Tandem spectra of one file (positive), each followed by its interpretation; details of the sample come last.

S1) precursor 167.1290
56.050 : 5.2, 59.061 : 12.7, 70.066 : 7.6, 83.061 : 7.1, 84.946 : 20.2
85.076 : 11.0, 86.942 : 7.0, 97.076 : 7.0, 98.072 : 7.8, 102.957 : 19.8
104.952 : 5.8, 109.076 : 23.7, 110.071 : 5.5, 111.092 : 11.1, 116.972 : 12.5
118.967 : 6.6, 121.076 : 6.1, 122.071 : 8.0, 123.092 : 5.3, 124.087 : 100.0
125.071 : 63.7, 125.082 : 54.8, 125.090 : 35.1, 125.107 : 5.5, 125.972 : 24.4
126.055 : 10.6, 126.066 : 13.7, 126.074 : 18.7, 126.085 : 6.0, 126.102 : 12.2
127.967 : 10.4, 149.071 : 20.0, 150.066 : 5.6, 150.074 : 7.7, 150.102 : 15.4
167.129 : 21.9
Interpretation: Likely formula C8H14N4 ([M+H]+, ion C8H15N4+). Eluted at 8.2 min.

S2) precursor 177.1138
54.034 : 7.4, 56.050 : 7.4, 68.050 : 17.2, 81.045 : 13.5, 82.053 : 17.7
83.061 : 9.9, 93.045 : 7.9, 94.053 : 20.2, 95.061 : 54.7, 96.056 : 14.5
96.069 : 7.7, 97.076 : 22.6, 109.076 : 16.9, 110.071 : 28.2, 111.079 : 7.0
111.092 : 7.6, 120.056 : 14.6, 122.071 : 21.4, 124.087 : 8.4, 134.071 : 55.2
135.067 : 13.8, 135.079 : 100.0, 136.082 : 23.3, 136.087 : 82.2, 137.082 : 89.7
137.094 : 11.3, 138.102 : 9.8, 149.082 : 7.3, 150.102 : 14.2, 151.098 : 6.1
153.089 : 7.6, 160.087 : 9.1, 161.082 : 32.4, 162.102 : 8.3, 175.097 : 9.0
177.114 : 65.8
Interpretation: Best ion formula, uncertain: C9H13N4+. A better scan would help confirm this. Confidence 0.82. Eluted at 8.1 min.
Peak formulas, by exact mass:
54.034 = C3H4N+
56.050 = C3H6N+
68.050 = C4H6N+
81.045 = C4H5N2+ loss of C5H8N2
83.061 = C4H7N2+ loss of C5H6N2
93.045 = C5H5N2+ loss of C4H8N2
94.053 = C5H6N2+•
95.061 = C5H7N2+ loss of C4H6N2
96.056 = C4H6N3+ loss of C5H7N
97.076 = C5H9N2+ loss of C4H4N2
109.076 = C6H9N2+ loss of C3H4N2
110.071 = C5H8N3+ loss of C4H5N
111.092 = C6H11N2+ loss of C3H2N2
120.056 = C6H6N3+ loss of C3H7N
122.071 = C6H8N3+ loss of C3H5N
124.087 = C6H10N3+ loss of C3H3N
134.071 = C7H8N3+ loss of C2H5N
135.067 = C6H7N4+ loss of C3H6
135.079 = C7H9N3+•
136.087 = C7H10N3+ loss of C2H3N
137.082 = C6H9N4+ loss of C3H4
137.094 = C7H11N3+•
138.102 = C7H12N3+ loss of C2HN
149.082 = C7H9N4+ loss of C2H4
150.102 = C8H12N3+ loss of HCN
151.098 = C7H11N4+ loss of C2H2
160.087 = C9H10N3+ loss of NH3
161.082 = C8H9N4+ loss of CH4
177.114 = C9H13N4+ precursor

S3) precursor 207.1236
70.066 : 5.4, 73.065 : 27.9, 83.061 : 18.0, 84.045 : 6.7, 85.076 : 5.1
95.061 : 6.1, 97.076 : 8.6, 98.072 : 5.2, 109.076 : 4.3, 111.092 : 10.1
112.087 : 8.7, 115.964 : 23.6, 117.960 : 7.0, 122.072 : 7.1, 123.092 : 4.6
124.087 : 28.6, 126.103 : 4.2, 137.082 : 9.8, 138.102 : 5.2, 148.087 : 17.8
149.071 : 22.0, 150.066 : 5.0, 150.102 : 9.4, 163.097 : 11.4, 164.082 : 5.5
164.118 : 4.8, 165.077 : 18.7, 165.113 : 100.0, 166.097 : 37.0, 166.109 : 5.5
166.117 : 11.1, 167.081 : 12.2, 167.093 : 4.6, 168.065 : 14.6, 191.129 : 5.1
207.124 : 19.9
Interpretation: Best ion formula, uncertain: C10H15N4O+. Confidence 0.88. Eluted at 8.2 min.
Peak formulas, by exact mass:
70.066 = C4H8N+
73.065 = C4H9O+
83.061 = C4H7N2+
84.045 = C4H6NO+
85.076 = C4H9N2+
95.061 = C5H7N2+
97.076 = C5H9N2+
98.072 = C4H8N3+
109.076 = C6H9N2+ loss of C4H6N2O
111.092 = C6H11N2+ loss of C4H4N2O
112.087 = C5H10N3+ loss of C5H5NO
122.072 = C6H8N3+ loss of C4H7NO
123.092 = C7H11N2+ loss of C3H4N2O
124.087 = C6H10N3+ loss of C4H5NO
126.103 = C6H12N3+ loss of C4H3NO
137.082 = C6H9N4+ loss of C4H6O
138.102 = C7H12N3+ loss of C3H3NO
148.087 = C8H10N3+ loss of C2H5NO
149.071 = C8H9N2O+ loss of C2H6N2
150.066 = C7H8N3O+ loss of C3H7N
150.102 = C8H12N3+ loss of C2H3NO
163.097 = C8H11N4+ loss of C2H4O
164.082 = C8H10N3O+ loss of C2H5N
164.118 = C9H14N3+ loss of HNCO
165.077 = C7H9N4O+ loss of C3H6
165.113 = C8H13N4+ loss of C2H2O
166.097 = C8H12N3O+ loss of C2H3N
167.093 = C7H11N4O+ loss of C3H4
207.124 = C10H15N4O+ precursor

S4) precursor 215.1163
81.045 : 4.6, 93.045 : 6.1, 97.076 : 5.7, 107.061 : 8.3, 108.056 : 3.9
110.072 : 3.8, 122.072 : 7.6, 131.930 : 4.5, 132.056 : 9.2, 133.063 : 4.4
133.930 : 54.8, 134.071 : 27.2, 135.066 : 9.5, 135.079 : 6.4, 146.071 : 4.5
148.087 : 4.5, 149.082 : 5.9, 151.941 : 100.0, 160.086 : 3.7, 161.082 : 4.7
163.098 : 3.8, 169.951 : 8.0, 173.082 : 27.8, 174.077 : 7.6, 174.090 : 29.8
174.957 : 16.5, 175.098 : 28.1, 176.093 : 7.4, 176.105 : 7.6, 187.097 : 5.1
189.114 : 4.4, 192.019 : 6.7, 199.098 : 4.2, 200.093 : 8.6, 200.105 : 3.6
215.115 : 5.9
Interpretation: By mass alone: 174.077 C8H8N5+, 173.082 C9H9N4+, 149.082 C7H9N4+, 107.061 C6H7N2+, 97.076 C5H9N2+, 93.045 C5H5N2+. No formula scored well. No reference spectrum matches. Eluted at 8.2 min.

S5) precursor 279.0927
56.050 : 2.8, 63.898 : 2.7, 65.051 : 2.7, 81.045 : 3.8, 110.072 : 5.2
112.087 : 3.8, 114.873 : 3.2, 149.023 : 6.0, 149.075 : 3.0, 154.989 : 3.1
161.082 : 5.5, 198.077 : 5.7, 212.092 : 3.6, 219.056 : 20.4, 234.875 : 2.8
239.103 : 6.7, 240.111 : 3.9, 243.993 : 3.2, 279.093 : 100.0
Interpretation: Best ion formula, uncertain: C18H16OP+. A better scan would help confirm this. Eluted at 8.1 min.

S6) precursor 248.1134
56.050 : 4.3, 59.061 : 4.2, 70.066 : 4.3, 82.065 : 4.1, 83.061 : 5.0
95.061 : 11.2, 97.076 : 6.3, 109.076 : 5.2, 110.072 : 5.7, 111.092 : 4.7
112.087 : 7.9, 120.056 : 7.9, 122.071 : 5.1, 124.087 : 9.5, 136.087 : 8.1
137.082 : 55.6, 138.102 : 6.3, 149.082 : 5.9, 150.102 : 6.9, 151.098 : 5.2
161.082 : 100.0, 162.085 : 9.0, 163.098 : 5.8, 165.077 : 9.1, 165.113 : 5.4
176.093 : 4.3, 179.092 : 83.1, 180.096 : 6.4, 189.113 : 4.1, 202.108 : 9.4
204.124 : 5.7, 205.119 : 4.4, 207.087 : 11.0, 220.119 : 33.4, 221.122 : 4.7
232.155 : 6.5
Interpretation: Mass differences fit CO to 220.119. By mass alone: 165.113 C8H13N4+, 163.098 C8H11N4+, 161.082 C8H9N4+, 151.098 C7H11N4+, 150.102 C8H12N3+, 149.082 C7H9N4+, 138.102 C7H12N3+, 137.082 C6H9N4+, 136.087 C7H10N3+, 124.087 C6H10N3+, 122.071 C6H8N3+, 120.056 C6H6N3+, 112.087 C5H10N3+, 110.072 C5H8N3+, 109.076 C6H9N2+, 97.076 C5H9N2+, 95.061 C5H7N2+, 83.061 C4H7N2+. Ranked ion formulas (unconfirmed): C11H14N5O2+ 0.24. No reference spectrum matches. Eluted at 8.1 min.

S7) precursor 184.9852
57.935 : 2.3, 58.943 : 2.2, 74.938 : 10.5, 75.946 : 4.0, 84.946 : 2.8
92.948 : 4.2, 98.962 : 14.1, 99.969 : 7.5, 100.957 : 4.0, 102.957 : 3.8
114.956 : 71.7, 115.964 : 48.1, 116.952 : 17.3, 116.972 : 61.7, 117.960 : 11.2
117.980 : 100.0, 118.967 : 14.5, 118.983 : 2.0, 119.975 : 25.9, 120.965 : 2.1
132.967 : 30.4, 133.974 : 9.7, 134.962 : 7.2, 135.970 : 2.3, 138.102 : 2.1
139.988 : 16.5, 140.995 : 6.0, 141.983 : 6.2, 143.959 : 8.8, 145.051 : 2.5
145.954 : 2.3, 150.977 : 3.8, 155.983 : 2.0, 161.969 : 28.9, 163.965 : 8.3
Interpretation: Reads as inorganic or metal-containing ion. Confidence 0.80. Eluted at 8.1 min.

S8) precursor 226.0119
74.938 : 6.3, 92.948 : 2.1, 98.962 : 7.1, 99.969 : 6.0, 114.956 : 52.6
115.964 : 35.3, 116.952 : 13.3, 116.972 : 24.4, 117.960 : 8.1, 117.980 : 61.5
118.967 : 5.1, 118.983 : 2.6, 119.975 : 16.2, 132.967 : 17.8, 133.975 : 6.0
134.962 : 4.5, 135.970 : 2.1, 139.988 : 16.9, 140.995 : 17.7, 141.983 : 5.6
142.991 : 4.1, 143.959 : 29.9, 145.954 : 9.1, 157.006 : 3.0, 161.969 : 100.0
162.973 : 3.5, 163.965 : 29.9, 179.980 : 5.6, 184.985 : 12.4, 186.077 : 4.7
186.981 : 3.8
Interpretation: Reads as inorganic or metal-containing ion. Confidence 0.80. Eluted at 8.0 min.

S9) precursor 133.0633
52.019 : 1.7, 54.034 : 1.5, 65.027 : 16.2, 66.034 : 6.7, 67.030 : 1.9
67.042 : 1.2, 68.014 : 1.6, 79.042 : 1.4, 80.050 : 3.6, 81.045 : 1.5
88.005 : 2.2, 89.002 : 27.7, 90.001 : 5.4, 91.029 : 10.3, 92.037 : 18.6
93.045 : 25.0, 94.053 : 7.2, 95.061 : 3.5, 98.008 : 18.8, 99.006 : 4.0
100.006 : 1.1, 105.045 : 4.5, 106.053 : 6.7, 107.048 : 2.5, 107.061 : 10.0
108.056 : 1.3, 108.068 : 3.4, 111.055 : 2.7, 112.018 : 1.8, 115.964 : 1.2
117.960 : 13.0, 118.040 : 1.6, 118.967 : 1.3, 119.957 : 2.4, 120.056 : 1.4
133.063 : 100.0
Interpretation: Mass differences fit HCN to 106.053. By mass alone: 118.040 C6H4N3+, 105.045 C6H5N2+, 95.061 C5H7N2+, 93.045 C5H5N2+, 91.029 C5H3N2+, 81.045 C4H5N2+. No formula scored well. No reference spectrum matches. Eluted at 8.1 min.

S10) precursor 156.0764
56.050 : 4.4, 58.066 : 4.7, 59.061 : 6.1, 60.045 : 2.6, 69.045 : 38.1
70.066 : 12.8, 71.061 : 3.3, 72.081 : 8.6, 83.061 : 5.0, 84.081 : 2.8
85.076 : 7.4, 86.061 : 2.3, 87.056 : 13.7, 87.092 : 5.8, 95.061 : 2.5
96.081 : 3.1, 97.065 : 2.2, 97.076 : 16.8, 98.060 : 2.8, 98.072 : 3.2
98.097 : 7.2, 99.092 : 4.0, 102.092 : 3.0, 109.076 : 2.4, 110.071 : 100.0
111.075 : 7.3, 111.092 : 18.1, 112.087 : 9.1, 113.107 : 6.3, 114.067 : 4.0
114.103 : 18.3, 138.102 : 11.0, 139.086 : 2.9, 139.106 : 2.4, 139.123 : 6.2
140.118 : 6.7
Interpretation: Tentatively histidine, NC(Cc1c[nH]cn1)C(=O)O (C6H9N3O2, [M+H]+). Confidence 0.63. Eluted at 8.2 min.
Structure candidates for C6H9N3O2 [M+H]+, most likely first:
histidine, NC(Cc1c[nH]cn1)C(=O)O, p=0.63
other, p=0.37
Peak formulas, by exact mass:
56.050 = C3H6N+
58.066 = C3H8N+ loss of C3H2N2O2
59.061 = C2H7N2+ loss of C4H3NO2
69.045 = C3H5N2+ loss of C3H5NO2
70.066 = C4H8N+ loss of C2H2N2O2
72.081 = C4H10N+ loss of C2N2O2
83.061 = C4H7N2+ loss of C2H3NO2
85.076 = C4H9N2+ loss of C2HNO2
87.056 = C3H7N2O+ loss of C3H3NO
97.076 = C5H9N2+ loss of CHNO2
110.071 = C5H8N3+ loss of CH2O2
112.087 = C5H10N3+ loss of CO2

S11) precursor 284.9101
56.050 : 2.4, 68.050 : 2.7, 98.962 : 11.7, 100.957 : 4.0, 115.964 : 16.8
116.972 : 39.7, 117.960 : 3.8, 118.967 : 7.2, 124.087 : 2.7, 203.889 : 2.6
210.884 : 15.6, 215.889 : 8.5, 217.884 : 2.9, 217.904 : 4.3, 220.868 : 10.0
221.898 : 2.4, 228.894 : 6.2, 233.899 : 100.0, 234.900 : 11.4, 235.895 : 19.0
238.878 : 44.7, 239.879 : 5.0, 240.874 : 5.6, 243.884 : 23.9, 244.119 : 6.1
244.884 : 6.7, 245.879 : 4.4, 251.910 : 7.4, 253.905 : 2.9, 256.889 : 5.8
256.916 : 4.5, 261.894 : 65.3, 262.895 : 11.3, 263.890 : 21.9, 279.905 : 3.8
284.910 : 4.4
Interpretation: Reads as inorganic or metal-containing ion. Confidence 0.80. Eluted at 8.2 min.

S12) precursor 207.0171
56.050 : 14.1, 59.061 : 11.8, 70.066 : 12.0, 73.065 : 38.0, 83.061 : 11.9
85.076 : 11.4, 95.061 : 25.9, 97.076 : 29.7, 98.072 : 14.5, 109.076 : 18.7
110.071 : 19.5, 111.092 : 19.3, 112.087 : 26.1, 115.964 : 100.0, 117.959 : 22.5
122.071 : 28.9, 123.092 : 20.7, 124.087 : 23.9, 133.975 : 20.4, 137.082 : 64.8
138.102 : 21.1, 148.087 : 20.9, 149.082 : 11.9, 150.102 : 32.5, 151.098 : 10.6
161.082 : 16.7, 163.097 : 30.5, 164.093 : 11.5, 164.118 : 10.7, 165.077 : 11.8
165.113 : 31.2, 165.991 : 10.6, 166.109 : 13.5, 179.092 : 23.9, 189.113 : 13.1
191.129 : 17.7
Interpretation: By mass alone: 95.061 C5H7N2+, 83.061 C4H7N2+. No formula scored well. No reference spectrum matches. Eluted at 8.1 min.

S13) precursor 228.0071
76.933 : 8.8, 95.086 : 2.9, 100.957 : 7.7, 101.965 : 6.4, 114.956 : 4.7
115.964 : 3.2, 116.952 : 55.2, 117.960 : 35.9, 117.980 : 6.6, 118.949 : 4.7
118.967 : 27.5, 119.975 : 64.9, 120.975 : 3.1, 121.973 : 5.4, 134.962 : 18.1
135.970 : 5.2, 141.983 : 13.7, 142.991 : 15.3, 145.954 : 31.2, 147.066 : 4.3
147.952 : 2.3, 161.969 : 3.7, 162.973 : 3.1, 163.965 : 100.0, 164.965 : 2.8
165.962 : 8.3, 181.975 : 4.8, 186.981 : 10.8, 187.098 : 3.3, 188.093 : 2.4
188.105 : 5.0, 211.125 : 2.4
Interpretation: Reads as inorganic or metal-containing ion. Confidence 0.80. Eluted at 8.2 min.

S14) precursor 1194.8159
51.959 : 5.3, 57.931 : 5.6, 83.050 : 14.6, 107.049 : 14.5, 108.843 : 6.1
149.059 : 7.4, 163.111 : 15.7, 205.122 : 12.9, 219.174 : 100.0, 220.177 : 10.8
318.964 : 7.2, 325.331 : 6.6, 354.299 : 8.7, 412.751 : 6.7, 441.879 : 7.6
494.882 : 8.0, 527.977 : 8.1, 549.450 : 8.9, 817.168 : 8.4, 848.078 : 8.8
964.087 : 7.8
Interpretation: Best ion formula, uncertain: C73H112NO12+. Confidence 0.55. Eluted at 8.2 min.
Structure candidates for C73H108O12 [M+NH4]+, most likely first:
Antioxidant 1010, CC(C)(C)c1cc(CCC(=O)OCC(COC(=O)CCc2cc(C(C)(C)C)c(O)c(C(C)(C)C)c2)(COC(=O)CCc2cc(C(C)(C)C)c(O)c(C(C)(C)C)c2)COC(=O)CCc2cc(C(C)(C)C)c(O)c(C(C)(C)C)c2)cc(C(C)(C)C)c1O, p=0.30
other, p=0.70
Peak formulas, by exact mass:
83.050 = C5H7O+
107.049 = C7H7O+
149.059 = C9H9O2+
163.111 = C11H15O+
205.122 = C13H17O2+
219.174 = C15H23O+

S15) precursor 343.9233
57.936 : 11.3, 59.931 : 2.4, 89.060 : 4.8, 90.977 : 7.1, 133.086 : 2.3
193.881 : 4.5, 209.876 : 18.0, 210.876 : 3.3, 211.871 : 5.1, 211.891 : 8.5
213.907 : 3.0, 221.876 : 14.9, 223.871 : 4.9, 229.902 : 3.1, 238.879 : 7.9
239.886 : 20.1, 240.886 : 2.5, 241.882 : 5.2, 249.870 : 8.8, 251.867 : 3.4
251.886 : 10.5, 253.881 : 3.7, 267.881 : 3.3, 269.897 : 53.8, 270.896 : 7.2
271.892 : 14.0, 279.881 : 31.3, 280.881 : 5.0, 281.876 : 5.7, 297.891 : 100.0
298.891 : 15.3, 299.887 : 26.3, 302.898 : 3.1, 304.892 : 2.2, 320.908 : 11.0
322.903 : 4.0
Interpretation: Reads as inorganic or metal-containing ion. Confidence 0.80. Eluted at 8.2 min.

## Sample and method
Sample origin: Homo sapiens
MS platform: Q Exactive
Material: blood plasma
Dataset: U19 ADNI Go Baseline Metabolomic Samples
